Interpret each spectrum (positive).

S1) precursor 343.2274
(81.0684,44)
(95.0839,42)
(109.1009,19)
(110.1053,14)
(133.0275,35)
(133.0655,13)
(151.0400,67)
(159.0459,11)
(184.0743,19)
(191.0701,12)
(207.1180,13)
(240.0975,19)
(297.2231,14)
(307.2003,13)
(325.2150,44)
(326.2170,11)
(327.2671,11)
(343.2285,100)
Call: The ion is C22H31O3+. Elutes at 7.8 min.

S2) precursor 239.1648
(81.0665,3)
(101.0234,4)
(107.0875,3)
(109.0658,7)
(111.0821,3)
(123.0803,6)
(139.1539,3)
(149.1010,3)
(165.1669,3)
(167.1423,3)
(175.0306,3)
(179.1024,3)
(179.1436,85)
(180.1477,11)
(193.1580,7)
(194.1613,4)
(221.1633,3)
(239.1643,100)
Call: Tentative composition C14H23O3+. Elutes at 7.8 min.
Peak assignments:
239.1643: C14H23O3+ precursor
193.1580: C13H21O+ loss of CH2O2
179.1436: C12H19O+ loss of C2H4O2
123.0803: C8H11O+ loss of C6H12O2
101.0234: C4H5O3+ loss of C10H18

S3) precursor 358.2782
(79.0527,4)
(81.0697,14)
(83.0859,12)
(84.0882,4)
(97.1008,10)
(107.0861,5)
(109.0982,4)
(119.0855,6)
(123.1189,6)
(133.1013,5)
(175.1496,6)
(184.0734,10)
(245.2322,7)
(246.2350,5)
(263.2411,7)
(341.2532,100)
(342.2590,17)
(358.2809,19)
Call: Tentative composition C20H40NO2S+. A better scan would help confirm this. Elutes at 7.7 min.

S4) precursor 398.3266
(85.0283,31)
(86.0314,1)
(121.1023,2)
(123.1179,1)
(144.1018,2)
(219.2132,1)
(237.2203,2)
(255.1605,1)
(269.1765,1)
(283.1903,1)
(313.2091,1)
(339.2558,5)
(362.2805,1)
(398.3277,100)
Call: The ion is C23H44NO4+. A better scan would help confirm this. Elutes at 7.7 min.
Peak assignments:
398.3277: C23H44NO4+ precursor
237.2203: C16H29O+ loss of C7H15NO3
144.1018: C7H14NO2+
85.0283: C4H5O2+

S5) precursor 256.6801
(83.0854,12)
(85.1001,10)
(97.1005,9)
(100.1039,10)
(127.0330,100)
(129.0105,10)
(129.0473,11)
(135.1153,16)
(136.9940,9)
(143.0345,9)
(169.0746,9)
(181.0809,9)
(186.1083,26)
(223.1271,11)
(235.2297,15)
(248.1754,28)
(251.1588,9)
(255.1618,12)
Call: Not annotated. Elutes at 7.8 min.

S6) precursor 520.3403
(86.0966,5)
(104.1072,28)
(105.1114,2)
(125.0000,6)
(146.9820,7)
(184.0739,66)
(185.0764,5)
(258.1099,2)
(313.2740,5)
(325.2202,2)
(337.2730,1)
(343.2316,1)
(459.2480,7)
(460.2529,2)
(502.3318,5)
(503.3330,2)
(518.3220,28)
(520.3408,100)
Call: A weak lead: LPC 18:2, C26H50NO7P, [M+H]+. Elutes at 7.8 min.
Peak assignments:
520.3408: C26H51NO7P+ precursor
313.2740: C19H37O3+
125.0000: C2H6O4P+
104.1072: C5H14NO+
86.0966: C5H12N+

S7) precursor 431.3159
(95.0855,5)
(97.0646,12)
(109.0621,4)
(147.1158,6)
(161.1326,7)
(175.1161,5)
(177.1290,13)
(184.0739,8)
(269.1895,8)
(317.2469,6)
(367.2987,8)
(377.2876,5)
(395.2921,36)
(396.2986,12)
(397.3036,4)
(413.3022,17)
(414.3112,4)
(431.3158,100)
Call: The ion is C27H43O4+. A better scan would help confirm this. Elutes at 7.8 min.

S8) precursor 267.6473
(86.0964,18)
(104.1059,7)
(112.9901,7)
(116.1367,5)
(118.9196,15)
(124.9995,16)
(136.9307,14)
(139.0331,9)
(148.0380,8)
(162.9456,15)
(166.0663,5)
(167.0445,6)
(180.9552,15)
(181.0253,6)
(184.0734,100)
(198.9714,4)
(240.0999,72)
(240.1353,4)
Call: No confident match or formula. Elutes at 7.8 min.

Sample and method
Source: Homo sapiens
Mass spectrometer: maXis 4G
Preparation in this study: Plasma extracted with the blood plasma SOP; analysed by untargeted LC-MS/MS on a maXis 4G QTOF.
Clinical group: healthy
Material: blood plasma
Study: Nobel twin study blood plasma
